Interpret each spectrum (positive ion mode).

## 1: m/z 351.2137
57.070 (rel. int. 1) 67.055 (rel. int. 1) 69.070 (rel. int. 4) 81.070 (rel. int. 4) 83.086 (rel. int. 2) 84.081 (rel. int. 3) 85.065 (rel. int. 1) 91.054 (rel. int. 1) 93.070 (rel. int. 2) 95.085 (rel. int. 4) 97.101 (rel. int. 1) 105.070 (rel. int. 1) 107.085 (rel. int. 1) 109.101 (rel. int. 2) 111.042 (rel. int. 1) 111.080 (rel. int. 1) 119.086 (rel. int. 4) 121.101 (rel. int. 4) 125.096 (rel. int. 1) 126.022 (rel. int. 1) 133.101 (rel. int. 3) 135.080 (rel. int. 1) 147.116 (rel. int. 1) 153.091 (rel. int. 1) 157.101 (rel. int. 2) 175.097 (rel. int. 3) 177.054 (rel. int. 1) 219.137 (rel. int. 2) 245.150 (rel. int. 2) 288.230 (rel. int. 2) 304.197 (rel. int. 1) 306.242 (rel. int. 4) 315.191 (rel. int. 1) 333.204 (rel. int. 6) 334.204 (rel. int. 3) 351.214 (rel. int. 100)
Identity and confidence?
Precursor loses H2O to 333.204, 2 H2O to 315.191. Fragments with one fitting formula: 133.101 C10H13+, 119.086 C9H11+, 95.085 C7H11+, 81.070 C6H9+, 69.070 C5H9+. No formula scored well. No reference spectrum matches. RT 233 s.

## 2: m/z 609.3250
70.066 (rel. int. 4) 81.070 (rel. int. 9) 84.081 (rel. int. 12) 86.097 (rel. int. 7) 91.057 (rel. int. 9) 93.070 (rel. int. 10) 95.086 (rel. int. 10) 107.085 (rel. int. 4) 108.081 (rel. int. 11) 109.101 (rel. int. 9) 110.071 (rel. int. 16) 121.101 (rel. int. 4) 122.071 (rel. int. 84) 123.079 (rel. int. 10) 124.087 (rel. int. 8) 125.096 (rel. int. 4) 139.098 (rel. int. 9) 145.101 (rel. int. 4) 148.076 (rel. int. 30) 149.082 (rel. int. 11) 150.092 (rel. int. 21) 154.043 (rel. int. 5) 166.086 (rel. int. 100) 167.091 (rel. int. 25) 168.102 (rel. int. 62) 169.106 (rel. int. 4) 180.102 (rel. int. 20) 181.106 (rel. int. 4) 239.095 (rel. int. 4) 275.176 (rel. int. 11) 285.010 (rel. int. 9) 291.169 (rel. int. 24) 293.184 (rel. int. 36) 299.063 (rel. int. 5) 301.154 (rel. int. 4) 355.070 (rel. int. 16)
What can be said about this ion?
C33H45N4O7+; most likely C33H44N4O7 as [M+H]+. No structure assigned. A better scan would help confirm this. RT 233 s.

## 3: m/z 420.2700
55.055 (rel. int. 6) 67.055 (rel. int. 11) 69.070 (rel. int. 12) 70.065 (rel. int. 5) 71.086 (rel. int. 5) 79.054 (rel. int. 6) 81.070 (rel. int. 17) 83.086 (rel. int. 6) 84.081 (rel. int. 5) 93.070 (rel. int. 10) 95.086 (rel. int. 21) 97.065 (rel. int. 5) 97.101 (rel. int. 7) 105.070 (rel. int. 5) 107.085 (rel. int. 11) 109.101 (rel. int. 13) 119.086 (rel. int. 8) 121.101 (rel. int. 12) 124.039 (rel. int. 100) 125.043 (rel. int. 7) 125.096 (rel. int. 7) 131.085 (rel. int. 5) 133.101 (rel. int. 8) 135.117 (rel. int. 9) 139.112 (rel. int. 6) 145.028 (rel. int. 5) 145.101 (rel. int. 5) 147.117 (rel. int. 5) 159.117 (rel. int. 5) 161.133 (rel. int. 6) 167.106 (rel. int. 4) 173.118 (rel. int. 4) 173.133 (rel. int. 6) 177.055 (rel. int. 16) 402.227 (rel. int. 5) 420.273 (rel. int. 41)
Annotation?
Fragments with one fitting formula: 109.101 C8H13+, 107.085 C8H11+, 95.086 C7H11+, 81.070 C6H9+, 69.070 C5H9+. No formula scored well. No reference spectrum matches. RT 234 s.

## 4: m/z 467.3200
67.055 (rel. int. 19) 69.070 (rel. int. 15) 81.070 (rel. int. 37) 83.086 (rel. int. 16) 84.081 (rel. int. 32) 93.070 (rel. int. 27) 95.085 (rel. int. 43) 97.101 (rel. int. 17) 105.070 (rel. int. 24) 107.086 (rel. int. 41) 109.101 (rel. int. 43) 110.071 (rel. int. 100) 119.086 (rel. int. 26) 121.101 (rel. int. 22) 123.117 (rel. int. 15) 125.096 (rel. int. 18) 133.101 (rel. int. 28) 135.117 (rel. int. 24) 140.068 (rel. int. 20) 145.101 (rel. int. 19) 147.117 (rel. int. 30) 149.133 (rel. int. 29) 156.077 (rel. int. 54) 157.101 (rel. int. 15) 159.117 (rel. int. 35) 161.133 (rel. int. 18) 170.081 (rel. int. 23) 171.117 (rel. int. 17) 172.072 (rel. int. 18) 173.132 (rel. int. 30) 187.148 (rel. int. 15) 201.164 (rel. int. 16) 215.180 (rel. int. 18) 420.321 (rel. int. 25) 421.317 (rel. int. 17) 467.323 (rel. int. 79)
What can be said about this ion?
Precursor loses CH2O2 to 421.317. Fragments with one fitting formula: 159.117 C12H15+, 109.101 C8H13+, 107.086 C8H11+, 95.085 C7H11+, 81.070 C6H9+. Tentative formulas, best first: C24H43N4O5+ (score 0.10, explains 100%). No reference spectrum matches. RT 235 s.

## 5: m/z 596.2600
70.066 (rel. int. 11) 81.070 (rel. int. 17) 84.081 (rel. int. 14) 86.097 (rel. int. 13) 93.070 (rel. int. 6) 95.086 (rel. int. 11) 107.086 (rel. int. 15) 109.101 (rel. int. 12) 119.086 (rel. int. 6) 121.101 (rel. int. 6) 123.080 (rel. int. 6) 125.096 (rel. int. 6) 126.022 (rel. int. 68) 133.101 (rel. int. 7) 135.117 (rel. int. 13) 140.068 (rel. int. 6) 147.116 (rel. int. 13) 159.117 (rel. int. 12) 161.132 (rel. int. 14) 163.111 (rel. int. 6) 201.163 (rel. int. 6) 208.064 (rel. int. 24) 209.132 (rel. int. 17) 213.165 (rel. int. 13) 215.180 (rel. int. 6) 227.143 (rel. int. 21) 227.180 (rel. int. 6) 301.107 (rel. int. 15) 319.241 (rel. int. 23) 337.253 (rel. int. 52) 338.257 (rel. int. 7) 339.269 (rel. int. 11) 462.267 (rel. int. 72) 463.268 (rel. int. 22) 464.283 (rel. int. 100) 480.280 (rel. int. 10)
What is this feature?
Main product ions: 337.253 C24H33O+, 319.241 C24H31+, 227.143 C16H19O+, 208.064 C7H14NO4S+, 126.022 C2H8NO3S+, 81.070 C6H9+. [M+H]+ of C26H45NO10S2; a weak lead is 3-Sulfocholyltaurine, CC(CCC(=O)NCCS(=O)(=O)O)C1CCC2C3C(O)CC4CC(OS(=O)(=O)O)CCC4(C)C3CC(O)C12C or something close to it. Class: Steroids and steroid derivatives. RT 235 s.
Structure candidates for C26H45NO10S2 [M+H]+, most likely first: 3-Sulfocholyltaurine, CC(CCC(=O)NCCS(=O)(=O)O)C1CCC2C3C(O)CC4CC(OS(=O)(=O)O)CCC4(C)C3CC(O)C12C 14%; CC(CCC(=O)NCCS(=O)(=O)O)C1CCC2C3C(OS(=O)(=O)O)CC4CC(O)CCC4(C)C3CC(O)C12C 6%; not listed 80%

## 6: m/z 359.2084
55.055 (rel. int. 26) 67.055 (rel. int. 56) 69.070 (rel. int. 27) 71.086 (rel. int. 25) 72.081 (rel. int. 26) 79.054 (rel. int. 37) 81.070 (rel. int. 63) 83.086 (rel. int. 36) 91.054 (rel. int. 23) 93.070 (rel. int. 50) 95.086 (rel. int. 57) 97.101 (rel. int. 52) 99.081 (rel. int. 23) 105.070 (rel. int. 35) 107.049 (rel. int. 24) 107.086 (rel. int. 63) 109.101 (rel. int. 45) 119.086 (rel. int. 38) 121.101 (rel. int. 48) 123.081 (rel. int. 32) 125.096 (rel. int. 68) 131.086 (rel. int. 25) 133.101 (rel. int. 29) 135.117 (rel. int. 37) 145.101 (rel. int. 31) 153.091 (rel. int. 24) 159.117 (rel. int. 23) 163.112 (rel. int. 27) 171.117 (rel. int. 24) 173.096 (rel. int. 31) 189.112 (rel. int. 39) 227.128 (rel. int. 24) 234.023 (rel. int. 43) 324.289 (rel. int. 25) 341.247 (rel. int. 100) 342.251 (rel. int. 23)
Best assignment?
Ion formula probably C18H31O7+. This ion alone may not settle the call. RT 236 s.

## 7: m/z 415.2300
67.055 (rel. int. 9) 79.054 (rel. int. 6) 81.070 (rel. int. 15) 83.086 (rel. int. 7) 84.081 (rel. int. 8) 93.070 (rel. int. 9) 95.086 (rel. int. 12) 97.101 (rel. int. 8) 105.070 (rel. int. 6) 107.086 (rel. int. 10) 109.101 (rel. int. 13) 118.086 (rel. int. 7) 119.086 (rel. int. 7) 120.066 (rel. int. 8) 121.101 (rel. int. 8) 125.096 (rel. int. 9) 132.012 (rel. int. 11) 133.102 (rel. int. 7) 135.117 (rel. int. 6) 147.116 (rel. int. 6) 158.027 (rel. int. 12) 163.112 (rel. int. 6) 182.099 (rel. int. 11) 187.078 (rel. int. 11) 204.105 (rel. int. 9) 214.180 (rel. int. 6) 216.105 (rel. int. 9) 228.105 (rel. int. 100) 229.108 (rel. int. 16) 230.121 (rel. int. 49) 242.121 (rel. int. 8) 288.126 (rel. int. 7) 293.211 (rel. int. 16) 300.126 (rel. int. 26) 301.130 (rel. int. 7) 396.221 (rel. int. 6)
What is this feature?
Fragments with one fitting formula: 109.101 C8H13+, 107.086 C8H11+, 95.086 C7H11+, 93.070 C7H9+, 81.070 C6H9+. No formula scored well. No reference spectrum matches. RT 237 s.

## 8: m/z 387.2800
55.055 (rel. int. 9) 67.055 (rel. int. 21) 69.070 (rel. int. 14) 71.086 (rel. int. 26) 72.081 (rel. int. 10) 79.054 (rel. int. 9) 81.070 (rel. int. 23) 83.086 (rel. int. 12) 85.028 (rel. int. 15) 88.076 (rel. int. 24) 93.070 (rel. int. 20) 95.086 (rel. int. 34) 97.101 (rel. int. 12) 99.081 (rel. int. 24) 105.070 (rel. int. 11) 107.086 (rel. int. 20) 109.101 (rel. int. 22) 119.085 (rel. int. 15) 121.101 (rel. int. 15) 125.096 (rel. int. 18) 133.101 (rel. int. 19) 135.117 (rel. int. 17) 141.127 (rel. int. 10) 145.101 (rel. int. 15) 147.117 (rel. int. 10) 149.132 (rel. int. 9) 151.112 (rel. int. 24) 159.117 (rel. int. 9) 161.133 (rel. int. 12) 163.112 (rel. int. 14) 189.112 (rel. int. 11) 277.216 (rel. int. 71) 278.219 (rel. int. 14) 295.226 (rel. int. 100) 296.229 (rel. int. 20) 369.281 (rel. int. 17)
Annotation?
Fragments with one fitting formula: 109.101 C8H13+, 95.086 C7H11+, 88.076 C4H10NO+, 81.070 C6H9+, 71.086 C5H11+. No formula scored well. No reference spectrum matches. RT 237 s.

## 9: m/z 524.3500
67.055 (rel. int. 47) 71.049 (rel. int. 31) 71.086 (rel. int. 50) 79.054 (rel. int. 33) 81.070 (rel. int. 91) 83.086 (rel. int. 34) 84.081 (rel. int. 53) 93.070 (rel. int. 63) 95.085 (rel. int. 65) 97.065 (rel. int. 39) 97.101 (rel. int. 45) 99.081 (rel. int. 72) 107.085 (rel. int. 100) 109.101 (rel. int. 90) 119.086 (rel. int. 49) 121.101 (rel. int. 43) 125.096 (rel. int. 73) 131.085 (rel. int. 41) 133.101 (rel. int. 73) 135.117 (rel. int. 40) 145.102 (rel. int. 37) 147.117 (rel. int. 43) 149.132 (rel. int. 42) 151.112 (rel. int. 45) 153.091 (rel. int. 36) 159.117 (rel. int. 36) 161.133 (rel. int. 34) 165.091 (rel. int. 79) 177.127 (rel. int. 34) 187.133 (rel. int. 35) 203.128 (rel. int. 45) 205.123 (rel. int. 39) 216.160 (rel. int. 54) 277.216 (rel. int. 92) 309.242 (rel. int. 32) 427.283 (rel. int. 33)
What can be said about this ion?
Fragments with one fitting formula: 133.101 C10H13+, 109.101 C8H13+, 107.085 C8H11+, 95.085 C7H11+, 81.070 C6H9+. Tentative formulas, best first: C29H51NO5P+ (score 0.18, explains 100%). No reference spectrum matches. RT 238 s.

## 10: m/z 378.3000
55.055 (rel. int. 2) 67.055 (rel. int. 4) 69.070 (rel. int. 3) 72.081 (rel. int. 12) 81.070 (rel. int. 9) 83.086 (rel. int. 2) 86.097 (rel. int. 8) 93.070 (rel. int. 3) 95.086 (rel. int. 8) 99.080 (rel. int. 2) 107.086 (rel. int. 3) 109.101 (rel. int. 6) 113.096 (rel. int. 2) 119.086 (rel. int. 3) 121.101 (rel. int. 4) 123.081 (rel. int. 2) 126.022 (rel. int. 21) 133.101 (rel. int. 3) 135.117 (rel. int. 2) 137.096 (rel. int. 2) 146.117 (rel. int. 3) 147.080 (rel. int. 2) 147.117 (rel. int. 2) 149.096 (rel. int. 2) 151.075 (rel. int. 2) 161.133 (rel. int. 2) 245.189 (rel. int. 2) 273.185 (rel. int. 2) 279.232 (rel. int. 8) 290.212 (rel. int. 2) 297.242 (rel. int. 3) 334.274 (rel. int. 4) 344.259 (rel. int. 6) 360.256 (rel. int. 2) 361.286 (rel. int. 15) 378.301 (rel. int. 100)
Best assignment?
The ion is C23H40NO3+. A better scan would help confirm this. RT 238 s.

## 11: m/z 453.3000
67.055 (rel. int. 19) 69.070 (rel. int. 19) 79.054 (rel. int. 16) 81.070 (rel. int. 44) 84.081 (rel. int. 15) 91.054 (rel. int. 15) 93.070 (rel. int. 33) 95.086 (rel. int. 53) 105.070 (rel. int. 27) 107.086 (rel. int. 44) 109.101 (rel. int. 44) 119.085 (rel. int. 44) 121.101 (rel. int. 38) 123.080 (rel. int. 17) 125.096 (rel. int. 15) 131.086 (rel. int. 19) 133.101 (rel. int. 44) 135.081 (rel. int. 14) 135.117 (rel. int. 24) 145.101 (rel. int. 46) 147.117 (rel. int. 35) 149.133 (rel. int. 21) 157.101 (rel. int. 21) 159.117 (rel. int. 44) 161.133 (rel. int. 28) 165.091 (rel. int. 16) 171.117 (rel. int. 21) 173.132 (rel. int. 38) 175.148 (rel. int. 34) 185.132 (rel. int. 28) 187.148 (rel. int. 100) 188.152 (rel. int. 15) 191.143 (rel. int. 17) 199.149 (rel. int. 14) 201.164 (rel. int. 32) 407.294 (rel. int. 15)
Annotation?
Precursor loses CH2O2 to 407.294. Fragments with one fitting formula: 159.117 C12H15+, 145.101 C11H13+, 133.101 C10H13+, 95.086 C7H11+, 81.070 C6H9+. Tentative formulas, best first: C30H37N4+ (score 0.10, explains 100%). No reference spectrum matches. RT 239 s.

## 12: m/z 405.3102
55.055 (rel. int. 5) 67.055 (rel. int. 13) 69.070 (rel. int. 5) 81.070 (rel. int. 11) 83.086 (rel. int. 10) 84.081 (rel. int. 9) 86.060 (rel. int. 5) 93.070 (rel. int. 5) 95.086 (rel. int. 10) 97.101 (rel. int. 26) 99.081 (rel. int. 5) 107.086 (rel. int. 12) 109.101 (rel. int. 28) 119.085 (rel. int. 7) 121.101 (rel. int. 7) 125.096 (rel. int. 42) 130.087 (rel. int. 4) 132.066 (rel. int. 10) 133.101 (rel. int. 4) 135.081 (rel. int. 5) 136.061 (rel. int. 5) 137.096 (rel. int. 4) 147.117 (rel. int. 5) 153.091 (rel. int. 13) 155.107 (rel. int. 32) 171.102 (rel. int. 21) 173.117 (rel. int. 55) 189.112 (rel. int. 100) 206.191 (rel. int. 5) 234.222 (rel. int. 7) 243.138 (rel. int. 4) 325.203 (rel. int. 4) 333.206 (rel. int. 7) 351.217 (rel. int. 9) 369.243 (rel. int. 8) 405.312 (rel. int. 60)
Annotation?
C22H42N2NaO3+; most likely C22H42N2O3 as [M+Na]+. No structure assigned. This ion alone may not settle the call. RT 239 s.

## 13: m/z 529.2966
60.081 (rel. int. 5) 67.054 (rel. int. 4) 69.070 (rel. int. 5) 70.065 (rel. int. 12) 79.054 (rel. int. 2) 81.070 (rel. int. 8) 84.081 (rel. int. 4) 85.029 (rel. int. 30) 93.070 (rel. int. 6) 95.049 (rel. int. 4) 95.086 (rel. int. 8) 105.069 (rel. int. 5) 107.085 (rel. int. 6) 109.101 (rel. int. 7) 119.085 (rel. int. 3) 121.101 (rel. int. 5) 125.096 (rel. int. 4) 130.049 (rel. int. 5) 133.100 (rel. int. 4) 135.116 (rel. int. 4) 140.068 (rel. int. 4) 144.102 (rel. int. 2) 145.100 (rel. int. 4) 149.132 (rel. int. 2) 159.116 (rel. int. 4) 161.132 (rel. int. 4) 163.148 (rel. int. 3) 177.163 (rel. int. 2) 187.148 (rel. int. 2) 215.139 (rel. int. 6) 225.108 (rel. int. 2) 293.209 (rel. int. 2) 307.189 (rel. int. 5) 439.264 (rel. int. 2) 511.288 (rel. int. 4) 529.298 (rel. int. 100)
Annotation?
Precursor loses H2O to 511.288. Fragments with one fitting formula: 109.101 C8H13+, 95.086 C7H11+, 85.029 C4H5O2+, 81.070 C6H9+, 70.065 C4H8N+. Possible markers: 85.029 (the acylcarnitine marker), 70.065 (proline immonium). Tentative formulas, best first: C22H45N2O12+ (score 0.27, explains 96%). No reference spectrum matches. RT 240 s.

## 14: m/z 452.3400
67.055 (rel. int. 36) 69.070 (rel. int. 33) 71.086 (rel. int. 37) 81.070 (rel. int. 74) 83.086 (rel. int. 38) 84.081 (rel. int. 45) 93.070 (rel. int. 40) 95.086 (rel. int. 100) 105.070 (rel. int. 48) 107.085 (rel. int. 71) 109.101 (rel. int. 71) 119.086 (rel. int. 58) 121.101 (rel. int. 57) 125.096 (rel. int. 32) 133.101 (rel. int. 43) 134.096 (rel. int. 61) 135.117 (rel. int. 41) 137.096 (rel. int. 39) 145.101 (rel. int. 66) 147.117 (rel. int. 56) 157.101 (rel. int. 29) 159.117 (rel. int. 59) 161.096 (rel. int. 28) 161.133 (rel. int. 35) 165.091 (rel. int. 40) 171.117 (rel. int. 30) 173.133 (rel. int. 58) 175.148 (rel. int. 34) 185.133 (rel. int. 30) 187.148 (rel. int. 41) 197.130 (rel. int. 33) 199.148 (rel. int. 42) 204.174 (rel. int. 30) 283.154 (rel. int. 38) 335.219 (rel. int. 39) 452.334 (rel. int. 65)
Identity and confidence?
Assigned ions: 109.101 C8H13+, 95.086 C7H11+, 81.070 C6H9+. Ion formula probably C26H46NO5+. RT 241 s.

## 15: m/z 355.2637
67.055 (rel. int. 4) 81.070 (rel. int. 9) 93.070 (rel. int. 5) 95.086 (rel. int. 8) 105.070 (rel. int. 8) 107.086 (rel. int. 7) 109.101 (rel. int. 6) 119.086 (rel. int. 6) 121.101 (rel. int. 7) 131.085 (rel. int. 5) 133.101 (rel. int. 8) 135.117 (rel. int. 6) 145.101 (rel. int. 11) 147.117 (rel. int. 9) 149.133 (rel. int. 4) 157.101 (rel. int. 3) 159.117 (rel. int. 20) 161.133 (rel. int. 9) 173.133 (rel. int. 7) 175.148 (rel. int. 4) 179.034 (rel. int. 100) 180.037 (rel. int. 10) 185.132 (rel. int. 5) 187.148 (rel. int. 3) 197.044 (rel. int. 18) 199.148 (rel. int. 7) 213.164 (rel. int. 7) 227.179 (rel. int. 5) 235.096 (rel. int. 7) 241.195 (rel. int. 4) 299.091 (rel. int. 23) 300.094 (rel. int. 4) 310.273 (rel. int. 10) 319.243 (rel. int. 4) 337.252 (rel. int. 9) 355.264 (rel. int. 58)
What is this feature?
Fragment formulas: 337.252 C24H33O+, 161.133 C12H17+, 159.117 C12H15+, 147.117 C11H15+, 145.101 C11H13+, 81.070 C6H9+. The ion is C24H35O2+. May be an in-source fragment. Much of the strong signal is not assigned to this ion. RT 243 s.

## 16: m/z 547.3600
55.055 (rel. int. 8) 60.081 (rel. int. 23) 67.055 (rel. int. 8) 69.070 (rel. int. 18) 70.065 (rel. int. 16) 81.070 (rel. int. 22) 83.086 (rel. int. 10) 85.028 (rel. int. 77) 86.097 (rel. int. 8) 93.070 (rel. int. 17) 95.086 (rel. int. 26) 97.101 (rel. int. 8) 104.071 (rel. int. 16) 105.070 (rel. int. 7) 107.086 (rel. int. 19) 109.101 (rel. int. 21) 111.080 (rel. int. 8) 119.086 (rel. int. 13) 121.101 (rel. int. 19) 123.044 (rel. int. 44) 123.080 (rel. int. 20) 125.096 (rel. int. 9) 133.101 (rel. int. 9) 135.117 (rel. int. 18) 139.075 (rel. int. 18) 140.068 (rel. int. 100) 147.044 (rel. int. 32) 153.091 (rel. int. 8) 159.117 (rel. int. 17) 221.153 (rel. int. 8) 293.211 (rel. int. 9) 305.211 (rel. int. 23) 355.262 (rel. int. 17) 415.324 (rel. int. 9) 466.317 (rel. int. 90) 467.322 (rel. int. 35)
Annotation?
Fragments with one fitting formula: 109.101 C8H13+, 95.086 C7H11+, 85.028 C4H5O2+, 81.070 C6H9+, 60.081 C3H10N+. Possible markers: 85.028 (the acylcarnitine marker). No formula scored well. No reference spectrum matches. RT 245 s.

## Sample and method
Species: Mus musculus
MS platform: Q Exactive
Preparation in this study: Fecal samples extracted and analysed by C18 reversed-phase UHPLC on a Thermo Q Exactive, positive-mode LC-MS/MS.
Time: before sleep disruption
Method: C18 RP UHPLC, Q Exactive, positive mode
Strain: C57BL/6N
Medium: regular chow diet
Latitude and longitude as deposited: 42.06 N, 87.67 W
Treatment: control (no sleep disruption)
Material: feces
Study: ONR MouseStudy
Repository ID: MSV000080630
